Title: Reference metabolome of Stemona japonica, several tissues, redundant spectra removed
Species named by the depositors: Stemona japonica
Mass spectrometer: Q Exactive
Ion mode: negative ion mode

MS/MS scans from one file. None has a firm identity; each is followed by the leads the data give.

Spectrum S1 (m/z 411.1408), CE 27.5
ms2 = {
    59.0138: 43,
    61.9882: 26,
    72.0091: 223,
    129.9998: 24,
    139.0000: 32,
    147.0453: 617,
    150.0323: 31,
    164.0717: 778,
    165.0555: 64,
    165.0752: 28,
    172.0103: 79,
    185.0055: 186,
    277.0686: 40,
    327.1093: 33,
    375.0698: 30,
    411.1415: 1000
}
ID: Ranked ion formulas (unconfirmed): C18H23N2O9- (88% of fragment height). The first would be C18H24N2O9 as [M-H]-. Under C18H23N2O9-: peaks explained: 327.1093 C15H19O8-, 277.0686 C9H13N2O8-, 185.0055 C2H5N2O8-, 172.0103 C2H6NO8-, 165.0555 C9H9O3-, 164.0717 C9H10NO2-, 147.0453 C9H7O2-, 72.0091 C2H2NO2-, 59.0138 C2H3O2-.

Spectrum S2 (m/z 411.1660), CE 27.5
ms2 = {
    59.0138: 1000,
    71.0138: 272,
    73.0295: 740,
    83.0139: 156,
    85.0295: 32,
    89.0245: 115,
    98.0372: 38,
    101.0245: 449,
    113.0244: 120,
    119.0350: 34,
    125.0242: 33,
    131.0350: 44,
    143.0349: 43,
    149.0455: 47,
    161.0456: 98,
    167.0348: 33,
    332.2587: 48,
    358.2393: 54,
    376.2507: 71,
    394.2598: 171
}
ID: Ion C20H27O9-, likely [M-H]- of C20H28O9; structure open. (p = 0.84).
Assigned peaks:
  161.0456: C6H9O5-
  149.0455: C5H9O5-
  143.0349: C6H7O4-
  131.0350: C5H7O4-
  113.0244: C5H5O3-
  101.0245: C4H5O3-
  89.0245: C3H5O3-
  83.0139: C4H3O2-
  73.0295: C3H5O2-
  71.0138: C3H3O2-
  59.0138: C2H3O2-

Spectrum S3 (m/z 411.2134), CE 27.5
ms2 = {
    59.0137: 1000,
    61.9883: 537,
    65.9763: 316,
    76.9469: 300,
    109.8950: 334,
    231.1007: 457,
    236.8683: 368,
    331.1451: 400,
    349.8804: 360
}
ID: Tentative composition C20H31N2O7-.
